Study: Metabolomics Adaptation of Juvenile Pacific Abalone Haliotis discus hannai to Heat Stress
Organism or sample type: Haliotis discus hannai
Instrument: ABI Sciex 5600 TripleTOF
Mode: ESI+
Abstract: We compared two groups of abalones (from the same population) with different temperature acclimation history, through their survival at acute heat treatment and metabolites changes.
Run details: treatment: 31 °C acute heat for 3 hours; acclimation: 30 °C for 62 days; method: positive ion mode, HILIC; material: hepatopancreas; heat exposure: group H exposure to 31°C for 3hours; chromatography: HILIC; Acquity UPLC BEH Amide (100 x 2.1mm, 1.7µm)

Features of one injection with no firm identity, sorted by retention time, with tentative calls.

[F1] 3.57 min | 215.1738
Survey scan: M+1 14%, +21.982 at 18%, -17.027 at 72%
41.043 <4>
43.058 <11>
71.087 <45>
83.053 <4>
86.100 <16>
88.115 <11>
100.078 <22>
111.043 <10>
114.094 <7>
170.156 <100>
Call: [M+H]+ of C11H22N2O2; best candidate, uncertain: N'-pentylhexanediamide, CCCCCNC(=O)CCCCC(N)=O. This scan alone may not settle the call.
Annotated peaks: 170.156: C10H20NO+ loss of CH3NO; 114.094: C6H12NO+; 71.087: C5H11+
Possible structures for C11H22N2O2 [M+H]+ (probability): 0.70 N'-pentylhexanediamide, CCCCCNC(=O)CCCCC(N)=O; 0.30 none of these

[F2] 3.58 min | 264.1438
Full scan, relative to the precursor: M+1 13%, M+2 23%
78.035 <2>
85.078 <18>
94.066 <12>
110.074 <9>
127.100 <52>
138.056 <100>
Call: Ranked ion formulas (unconfirmed): C12H18N5O2+ (score 0.80, explains 92%). The first would be C12H17N5O2 as [M+H]+. Under C12H18N5O2+: main product ions: 138.056 C7H8NO2+, 127.100 C5H11N4+, 94.066 C6H8N+, 85.078 C4H9N2+.

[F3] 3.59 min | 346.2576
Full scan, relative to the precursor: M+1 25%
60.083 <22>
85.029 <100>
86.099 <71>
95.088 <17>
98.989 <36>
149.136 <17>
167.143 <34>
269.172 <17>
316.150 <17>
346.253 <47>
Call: Ion formula probably C18H36NO5+. This spectrum alone may not be enough to confirm it.
Annotated peaks: 167.143: C11H19O+; 85.029: C4H5O2+

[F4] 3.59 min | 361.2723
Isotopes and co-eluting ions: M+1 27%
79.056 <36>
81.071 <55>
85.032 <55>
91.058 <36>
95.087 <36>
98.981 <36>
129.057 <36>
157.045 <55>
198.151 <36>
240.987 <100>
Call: Ion formula probably C23H37O3+. Some main peaks are unassigned, so the spectrum may be mixed.

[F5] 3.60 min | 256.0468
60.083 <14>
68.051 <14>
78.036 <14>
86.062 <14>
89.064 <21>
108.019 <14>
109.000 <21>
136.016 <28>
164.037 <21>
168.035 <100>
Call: Small ions: 86.062 C4H8NO+, 68.051 C4H6N+.

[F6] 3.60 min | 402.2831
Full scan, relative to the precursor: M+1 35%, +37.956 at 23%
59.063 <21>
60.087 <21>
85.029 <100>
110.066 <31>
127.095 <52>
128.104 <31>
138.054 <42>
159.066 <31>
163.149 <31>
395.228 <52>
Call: No annotation.

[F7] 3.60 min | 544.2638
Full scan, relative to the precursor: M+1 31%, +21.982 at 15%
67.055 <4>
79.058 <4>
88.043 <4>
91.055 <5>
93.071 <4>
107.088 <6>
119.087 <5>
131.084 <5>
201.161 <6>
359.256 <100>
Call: Ion formula C26H43NO9P+; adduct and structure open. This scan alone may not settle the call.
Annotated peaks: 119.087: C9H11+; 91.055: C7H7+

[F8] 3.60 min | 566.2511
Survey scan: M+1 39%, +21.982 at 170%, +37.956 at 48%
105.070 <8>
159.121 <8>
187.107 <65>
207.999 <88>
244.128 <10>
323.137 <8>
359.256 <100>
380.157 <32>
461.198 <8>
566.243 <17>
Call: Tentatively the lipid LPS 20:5 (C26H42NO9P, [M+Na]+). This ion alone may not settle the call.
Annotated peaks: 207.999: C3H8NNaO6P+; 105.070: C8H9+

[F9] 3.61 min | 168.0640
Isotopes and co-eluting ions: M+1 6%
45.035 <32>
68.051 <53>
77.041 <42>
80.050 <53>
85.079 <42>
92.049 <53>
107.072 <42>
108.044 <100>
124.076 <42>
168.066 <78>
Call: Ion formula probably C8H10NO3+.
Annotated peaks: 168.066: C8H10NO3+ (precursor); 124.076: C7H10NO+ loss of CO2; 108.044: C6H6NO+ loss of C2H4O2; 92.049: C6H6N+ loss of C2H4O3; 80.050: C5H6N+ loss of C3H4O3; 68.051: C4H6N+; 45.035: C2H5O+

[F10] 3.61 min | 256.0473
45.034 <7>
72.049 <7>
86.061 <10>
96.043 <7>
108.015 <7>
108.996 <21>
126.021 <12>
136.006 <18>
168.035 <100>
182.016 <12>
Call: Reads as calcium adduct ion (CaC9H14NO5+).

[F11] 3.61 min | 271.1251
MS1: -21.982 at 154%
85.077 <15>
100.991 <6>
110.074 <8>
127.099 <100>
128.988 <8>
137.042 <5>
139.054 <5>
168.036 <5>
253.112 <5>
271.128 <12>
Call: C10H20N2NaO5+; most likely C10H20N2O5 as [M+Na]+. No structure assigned. This ion alone may not settle the call.
Annotated peaks: 271.128: C10H20N2NaO5+ (precursor); 85.077: C4H9N2+

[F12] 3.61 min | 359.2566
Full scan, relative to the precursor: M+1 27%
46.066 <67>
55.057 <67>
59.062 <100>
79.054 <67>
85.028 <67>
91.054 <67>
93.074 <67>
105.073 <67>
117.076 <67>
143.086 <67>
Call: Ion formula probably C23H35O3+. Some main peaks are unassigned, so the spectrum may be mixed.

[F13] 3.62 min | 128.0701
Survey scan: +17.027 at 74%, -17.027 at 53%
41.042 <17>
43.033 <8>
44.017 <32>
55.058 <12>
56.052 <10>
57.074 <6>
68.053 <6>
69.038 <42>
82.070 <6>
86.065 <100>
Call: Ion formula C6H10NO2+; adduct and structure open. Some main peaks are unassigned, so the spectrum may be mixed.

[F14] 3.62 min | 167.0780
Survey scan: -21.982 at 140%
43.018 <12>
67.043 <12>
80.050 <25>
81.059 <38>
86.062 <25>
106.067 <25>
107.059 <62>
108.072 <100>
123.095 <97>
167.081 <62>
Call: Ion formula C6H12N2NaO2+; adduct and structure open. This ion alone may not settle the call. Some main peaks are unassigned, so the spectrum may be mixed.

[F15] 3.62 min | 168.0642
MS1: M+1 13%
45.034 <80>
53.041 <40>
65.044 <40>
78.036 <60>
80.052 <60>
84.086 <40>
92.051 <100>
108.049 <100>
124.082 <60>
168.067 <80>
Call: Ion formula probably C8H10NO3+. Some main peaks are unassigned, so the spectrum may be mixed.

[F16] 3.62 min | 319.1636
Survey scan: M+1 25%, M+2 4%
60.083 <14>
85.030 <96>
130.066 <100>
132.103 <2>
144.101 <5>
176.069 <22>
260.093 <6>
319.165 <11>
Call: [M+H]+ of C17H22N2O4; best candidate, uncertain: C[N+](C)(C)CC(CC(=O)[O-])OC(=O)Cc1c[nH]c2ccccc12.
Annotated peaks: 319.165: C17H23N2O4+ (precursor); 260.093: C14H14NO4+ loss of C3H9N; 130.066: C9H8N+; 85.030: C4H5O2+
Possible structures for C17H22N2O4 [M+H]+ (probability): 0.63 C[N+](C)(C)CC(CC(=O)[O-])OC(=O)Cc1c[nH]c2ccccc12; 0.37 none of these

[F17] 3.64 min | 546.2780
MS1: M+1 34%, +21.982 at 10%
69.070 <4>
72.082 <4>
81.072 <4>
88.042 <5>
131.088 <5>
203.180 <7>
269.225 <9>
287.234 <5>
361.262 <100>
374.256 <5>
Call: Ion formula C26H45NO9P+; adduct and structure open. This scan alone may not settle the call.
Annotated peaks: 374.256: C19H36NO6+; 361.262: C19H37O6+; 203.180: C15H23+; 131.088: C10H11+; 81.072: C6H9+; 72.082: C4H10N+; 69.070: C5H9+

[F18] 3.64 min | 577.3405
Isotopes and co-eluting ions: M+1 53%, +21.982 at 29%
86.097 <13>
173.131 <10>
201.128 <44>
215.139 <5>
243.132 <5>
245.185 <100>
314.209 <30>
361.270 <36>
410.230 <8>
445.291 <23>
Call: C26H49N4O10+; most likely C26H48N4O10 as [M+H]+. No structure assigned. This scan alone may not settle the call.
Annotated peaks: 361.270: C18H37N2O5+; 314.209: C15H28N3O4+; 243.132: C6H19N4O6+; 173.131: C8H17N2O2+; 86.097: C5H12N+

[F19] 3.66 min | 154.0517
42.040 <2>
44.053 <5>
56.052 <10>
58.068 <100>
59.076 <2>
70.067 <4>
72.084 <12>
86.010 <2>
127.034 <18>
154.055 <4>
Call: Ion formula probably C4H12NO3S+. This spectrum alone may not be enough to confirm it. Some main peaks are unassigned, so the spectrum may be mixed.

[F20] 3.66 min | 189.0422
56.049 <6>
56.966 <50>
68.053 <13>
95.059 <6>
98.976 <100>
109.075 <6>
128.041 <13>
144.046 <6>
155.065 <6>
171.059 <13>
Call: Small ions: 56.049 C3H6N+.

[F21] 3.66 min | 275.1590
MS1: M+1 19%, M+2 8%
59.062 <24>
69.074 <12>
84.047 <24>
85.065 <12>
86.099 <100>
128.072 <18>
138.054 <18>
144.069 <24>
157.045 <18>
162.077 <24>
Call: Ion formula probably C12H23N2O5+.
Annotated peaks: 162.077: C6H12NO4+; 128.072: C6H10NO2+; 86.099: C5H12N+; 85.065: C5H9O+; 59.062: C2H7N2+

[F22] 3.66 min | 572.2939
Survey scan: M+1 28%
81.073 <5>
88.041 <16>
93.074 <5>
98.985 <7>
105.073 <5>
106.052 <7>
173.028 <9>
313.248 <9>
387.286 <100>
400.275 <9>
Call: Tentatively the lipid LPS 22:5 (C28H46NO9P, [M+H]+).
Annotated peaks: 400.275: C21H38NO6+; 106.052: C3H8NO3+; 98.985: H4O4P+; 88.041: C3H6NO2+

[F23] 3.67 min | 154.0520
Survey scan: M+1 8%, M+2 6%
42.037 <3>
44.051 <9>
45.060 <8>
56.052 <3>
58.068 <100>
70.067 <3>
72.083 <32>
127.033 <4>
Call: Ion formula C4H12NO3S+; adduct and structure open. Some main peaks are unassigned, so the spectrum may be mixed.

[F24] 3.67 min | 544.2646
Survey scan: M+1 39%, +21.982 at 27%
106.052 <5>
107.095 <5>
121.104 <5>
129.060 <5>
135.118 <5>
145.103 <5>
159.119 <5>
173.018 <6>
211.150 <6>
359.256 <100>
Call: Ion formula C26H43NO9P+; adduct and structure open. This scan alone may not settle the call.
Annotated peaks: 211.150: C16H19+; 159.119: C12H15+; 145.103: C11H13+; 135.118: C10H15+; 106.052: C3H8NO3+

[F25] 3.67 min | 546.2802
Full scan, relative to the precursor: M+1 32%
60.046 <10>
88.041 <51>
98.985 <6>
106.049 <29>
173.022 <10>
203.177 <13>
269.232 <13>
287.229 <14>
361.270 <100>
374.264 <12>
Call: Tentatively the lipid LPS 20:4 (C26H44NO9P, [M+H]+).
Annotated peaks: 173.022: C3H10O6P+; 106.049: C3H8NO3+; 98.985: H4O4P+; 88.041: C3H6NO2+; 60.046: C2H6NO+

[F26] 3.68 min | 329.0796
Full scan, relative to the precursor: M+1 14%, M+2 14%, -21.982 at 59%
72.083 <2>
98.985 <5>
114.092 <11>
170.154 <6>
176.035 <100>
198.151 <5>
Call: [2M+Na]+ of C4H11NO3S; best candidate, uncertain: 2-(Dimethylamino)ethanesulfonic acid, CN(C)CCS(=O)(=O)O. This ion alone may not settle the call.
Annotated peaks: 176.035: C4H11NNaO3S+; 114.092: C6H12NO+

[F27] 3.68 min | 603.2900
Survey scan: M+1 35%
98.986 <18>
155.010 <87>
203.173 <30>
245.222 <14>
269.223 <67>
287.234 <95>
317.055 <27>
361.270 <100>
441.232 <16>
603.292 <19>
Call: Ion formula probably C29H48O11P+.

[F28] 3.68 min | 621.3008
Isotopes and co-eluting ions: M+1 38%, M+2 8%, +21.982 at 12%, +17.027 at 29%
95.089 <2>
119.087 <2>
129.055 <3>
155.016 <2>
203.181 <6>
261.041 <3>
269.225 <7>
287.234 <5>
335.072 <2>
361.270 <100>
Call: Likely the lipid LPI 20:4 (C29H49O12P, [M+H]+).
Annotated peaks: 203.181: C15H23+

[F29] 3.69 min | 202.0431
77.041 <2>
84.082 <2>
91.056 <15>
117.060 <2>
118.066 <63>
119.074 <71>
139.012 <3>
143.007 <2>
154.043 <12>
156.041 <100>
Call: Ion formula C9H11ClNO2+; adduct and structure open. What was isolated is the M+2 isotope of that ion.

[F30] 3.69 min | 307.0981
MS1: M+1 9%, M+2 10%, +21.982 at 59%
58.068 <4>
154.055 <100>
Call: [2M+H]+ of C4H11NO3S; best candidate, uncertain: 2-(Dimethylamino)ethanesulfonic acid, CN(C)CCS(=O)(=O)O. Class: Organic sulfonic acids and derivatives. This ion alone may not settle the call.
Annotated peaks: 154.055: C4H12NO3S+
